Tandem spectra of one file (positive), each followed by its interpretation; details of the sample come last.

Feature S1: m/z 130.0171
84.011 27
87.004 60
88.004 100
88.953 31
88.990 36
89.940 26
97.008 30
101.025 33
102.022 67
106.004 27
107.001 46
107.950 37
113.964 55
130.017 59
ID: Precursor loses CO to 102.022, CH2O2 to 84.011. No formula scored well. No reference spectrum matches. Elutes at 0.2 min.

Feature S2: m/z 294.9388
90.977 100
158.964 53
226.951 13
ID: Reads as inorganic or metal-containing ion. (p = 0.80). Elutes at 0.2 min.

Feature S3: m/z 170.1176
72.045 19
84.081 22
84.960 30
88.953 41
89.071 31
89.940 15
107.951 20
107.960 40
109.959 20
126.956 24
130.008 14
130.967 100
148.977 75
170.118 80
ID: Tentative composition C9H16NO2+. Some main peaks are unassigned, so the spectrum may be mixed. Elutes at 0.3 min.

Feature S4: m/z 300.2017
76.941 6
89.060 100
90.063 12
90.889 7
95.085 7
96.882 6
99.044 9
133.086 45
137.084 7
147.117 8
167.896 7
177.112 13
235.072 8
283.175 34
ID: Likely Hexaethylene glycol, OCCOCCOCCOCCOCCOCCO (C12H26O7, [M+NH4]+). (p = 0.87). Elutes at 0.5 min.
Ranked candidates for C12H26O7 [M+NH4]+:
- 0.87 Hexaethylene glycol, OCCOCCOCCOCCOCCOCCO
- 0.13 not listed
Peak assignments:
- 89.060 C4H9O2+ (piece *CCOCCO)
- 95.085 C7H11+
- 99.044 C5H7O2+
- 133.086 C6H13O3+ (piece *CCOCCOCCO)
- 147.117 C11H15+ loss of CH15NO7
- 283.175 C12H27O7+ loss of NH3

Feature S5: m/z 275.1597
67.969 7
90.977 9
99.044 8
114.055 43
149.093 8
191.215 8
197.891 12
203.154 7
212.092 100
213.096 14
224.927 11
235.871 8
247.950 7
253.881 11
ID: Candidate ion formulas, none certain: C12H23N2O5+ 0.11. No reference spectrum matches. Elutes at 0.5 min.

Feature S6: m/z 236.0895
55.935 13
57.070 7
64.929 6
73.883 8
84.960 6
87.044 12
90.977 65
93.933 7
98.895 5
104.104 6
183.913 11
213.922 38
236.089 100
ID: No formula scored well. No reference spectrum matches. Elutes at 0.6 min.

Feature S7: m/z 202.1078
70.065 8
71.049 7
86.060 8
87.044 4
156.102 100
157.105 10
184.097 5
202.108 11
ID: C9H16NO4+; most likely C9H15NO4 as [M+H]+. No structure assigned. (p = 0.88). Elutes at 0.9 min.
Peak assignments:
- 70.065 C4H8N+ loss of C5H8O4
- 71.049 C4H7O+ loss of C5H9NO3
- 86.060 C4H8NO+ loss of C5H8O3
- 87.044 C4H7O2+ loss of C5H9NO2
- 156.102 C8H14NO2+ loss of CH2O2
- 184.097 C9H14NO3+ loss of H2O
- 202.108 precursor

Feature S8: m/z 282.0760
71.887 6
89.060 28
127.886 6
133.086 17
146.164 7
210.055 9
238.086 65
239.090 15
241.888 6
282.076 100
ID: Precursor loses CO2 to 238.086. Candidate ion formulas, none certain: C16H12NO4+ 0.82. Under C16H12NO4+: assigned ions: 238.086 C15H12NO2+, 210.055 C13H8NO2+. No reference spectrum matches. Elutes at 0.9 min.

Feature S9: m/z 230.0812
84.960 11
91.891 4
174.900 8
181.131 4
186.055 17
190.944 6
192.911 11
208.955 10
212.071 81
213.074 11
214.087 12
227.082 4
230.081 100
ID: C13H12NO3+; most likely C13H11NO3 as [M+H]+. No structure assigned. This scan alone may not settle the call. (p = 0.91). Elutes at 1.4 min.
Peak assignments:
- 186.055 C11H8NO2+ loss of C2H4O
- 212.071 C13H10NO2+ loss of H2O
- 230.081 precursor

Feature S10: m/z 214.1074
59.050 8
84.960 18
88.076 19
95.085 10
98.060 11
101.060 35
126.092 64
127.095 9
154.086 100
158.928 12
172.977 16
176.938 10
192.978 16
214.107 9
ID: C10H16NO4+; most likely C10H15NO4 as [M+H]+. No structure assigned. (p = 0.89). Elutes at 1.9 min.
Peak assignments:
- 59.050 C3H7O+ loss of C7H9NO3
- 88.076 C4H10NO+ loss of C6H6O3
- 95.085 C7H11+ loss of C3H5NO4
- 98.060 C5H8NO+ loss of C5H8O3
- 101.060 C5H9O2+ loss of C5H7NO2
- 126.092 C7H12NO+ loss of C3H4O3
- 154.086 C8H12NO2+ loss of C2H4O2
- 214.107 precursor

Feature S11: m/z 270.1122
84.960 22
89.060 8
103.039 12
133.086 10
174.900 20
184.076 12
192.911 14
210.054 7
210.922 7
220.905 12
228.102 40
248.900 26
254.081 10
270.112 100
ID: Precursor loses C2H2O to 228.102. No formula scored well. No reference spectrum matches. Elutes at 2.2 min.

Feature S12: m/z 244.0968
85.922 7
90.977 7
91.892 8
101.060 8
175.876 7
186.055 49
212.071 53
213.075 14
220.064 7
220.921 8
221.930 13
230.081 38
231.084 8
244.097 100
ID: Precursor loses CH4O to 212.071. Candidate ion formulas, none certain: C14H14NO3+ 0.89. The first would be C14H13NO3 as [M+H]+. Under C14H14NO3+: main product ions: 230.081 C13H12NO3+, 212.071 C13H10NO2+, 186.055 C11H8NO2+, 101.060 C5H9O2+. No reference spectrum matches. Elutes at 2.3 min.

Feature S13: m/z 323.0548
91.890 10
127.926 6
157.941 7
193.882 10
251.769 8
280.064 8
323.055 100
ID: Reads as inorganic or metal-containing ion. (p = 0.65). Elutes at 2.4 min.

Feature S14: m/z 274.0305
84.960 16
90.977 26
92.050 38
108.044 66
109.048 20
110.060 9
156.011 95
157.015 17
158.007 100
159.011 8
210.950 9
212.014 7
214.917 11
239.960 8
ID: No formula scored well. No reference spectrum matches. Elutes at 2.6 min.

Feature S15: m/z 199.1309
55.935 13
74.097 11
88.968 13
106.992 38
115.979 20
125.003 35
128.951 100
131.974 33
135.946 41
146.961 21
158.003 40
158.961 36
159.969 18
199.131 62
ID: No formula scored well. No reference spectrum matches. Elutes at 2.6 min.

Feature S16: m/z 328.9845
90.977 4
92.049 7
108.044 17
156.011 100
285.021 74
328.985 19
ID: No formula scored well. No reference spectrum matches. Elutes at 2.9 min.

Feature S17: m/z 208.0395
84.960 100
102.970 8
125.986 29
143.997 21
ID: Probably not a sample metabolite as such: calcium adduct ion, CaC7H10N3O2+. (p = 0.80). Elutes at 2.9 min.

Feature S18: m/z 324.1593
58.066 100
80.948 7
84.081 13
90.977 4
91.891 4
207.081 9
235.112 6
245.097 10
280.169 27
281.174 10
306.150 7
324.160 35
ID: C20H22NO3+; most likely C20H21NO3 as [M+H]+. No structure assigned. (p = 0.76). Elutes at 3.0 min.
Ranked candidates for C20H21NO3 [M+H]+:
- 0.40 CN(C)CCC=C1c2ccccc2COc2ccc(C(=O)O)cc21
- 0.60 not listed
Peak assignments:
- 58.066 C3H8N+
- 84.081 C5H10N+
- 207.081 C15H11O+ loss of C5H11NO2
- 235.112 C17H15O+ loss of C3H7NO2
- 245.097 C18H13O+ loss of C2H9NO2
- 280.169 C19H22NO+ loss of CO2
- 306.150 C20H20NO2+ loss of H2O
- 324.160 precursor

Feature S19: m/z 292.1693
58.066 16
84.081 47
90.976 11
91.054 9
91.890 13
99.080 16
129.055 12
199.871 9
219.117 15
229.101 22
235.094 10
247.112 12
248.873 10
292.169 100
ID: Tentative composition C20H22NO+. (p = 0.61). Elutes at 3.3 min.
Ranked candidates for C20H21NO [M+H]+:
- 0.05 CN(C)CCC=C1c2ccccc2C2OC2c2ccccc21
- 0.04 CN(C)CCC=C1c2ccccc2C=Cc2ccc(O)cc21
- 0.04 CN(C)CCC=C1c2ccccc2C=Cc2cc(O)ccc21
- 0.87 not listed
Peak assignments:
- 58.066 C3H8N+
- 84.081 C5H10N+
- 91.054 C7H7+
- 99.080 C6H11O+ loss of C14H11N
- 219.117 C17H15+ loss of C3H7NO
- 229.101 C18H13+ loss of C2H9NO
- 247.112 C18H15O+ loss of C2H7N
- 292.169 precursor

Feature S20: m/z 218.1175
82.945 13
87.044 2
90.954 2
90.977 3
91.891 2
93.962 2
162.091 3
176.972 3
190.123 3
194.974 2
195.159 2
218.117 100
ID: Precursor loses CO to 190.123. No formula scored well. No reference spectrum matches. Elutes at 5.0 min.

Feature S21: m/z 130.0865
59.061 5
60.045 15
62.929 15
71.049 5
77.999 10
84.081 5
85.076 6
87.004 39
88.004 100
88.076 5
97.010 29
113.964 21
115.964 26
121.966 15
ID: Tentative composition C6H12NO2+. Some main peaks are unassigned, so the spectrum may be mixed. Elutes at 6.8 min.

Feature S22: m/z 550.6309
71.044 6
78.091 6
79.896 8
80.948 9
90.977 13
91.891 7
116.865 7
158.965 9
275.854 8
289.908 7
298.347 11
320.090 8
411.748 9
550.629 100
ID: Reads as inorganic or metal-containing ion. (p = 0.65). Elutes at 7.3 min.

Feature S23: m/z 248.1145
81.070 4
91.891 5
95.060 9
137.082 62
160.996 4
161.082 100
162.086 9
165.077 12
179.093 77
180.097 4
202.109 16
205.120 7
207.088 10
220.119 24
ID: Tentative composition C11H14N5O2+. (p = 0.61). Elutes at 7.8 min.
Peak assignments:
- 81.070 C6H9+ loss of C5H5N5O2
- 95.060 C5H7N2+ loss of C6H7N3O2
- 137.082 C6H9N4+ loss of C5H5NO2
- 161.082 C8H9N4+ loss of C3H5NO2
- 165.077 C7H9N4O+ loss of C4H5NO
- 179.093 C8H11N4O+ loss of C3H3NO
- 202.109 C10H12N5+ loss of CH2O2
- 207.088 C9H11N4O2+ loss of C2H3N
- 220.119 C10H14N5O+ loss of CO

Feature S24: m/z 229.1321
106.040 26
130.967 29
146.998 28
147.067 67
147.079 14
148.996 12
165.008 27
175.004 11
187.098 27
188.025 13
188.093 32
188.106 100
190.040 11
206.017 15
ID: No formula scored well. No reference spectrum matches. Elutes at 8.0 min.

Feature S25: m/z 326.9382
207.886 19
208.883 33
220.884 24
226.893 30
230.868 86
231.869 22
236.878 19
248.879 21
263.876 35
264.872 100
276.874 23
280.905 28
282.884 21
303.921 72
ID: Reads as inorganic or metal-containing ion. (p = 0.80). Elutes at 8.4 min.

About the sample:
MS platform: Q Exactive
Study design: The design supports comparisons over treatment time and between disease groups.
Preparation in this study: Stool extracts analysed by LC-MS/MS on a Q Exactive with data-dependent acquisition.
Run details: run type: pooled QC
Project: Untargeted Metabolomics Samples UCSD
Keywords: untargeted metabolomics, LCMS
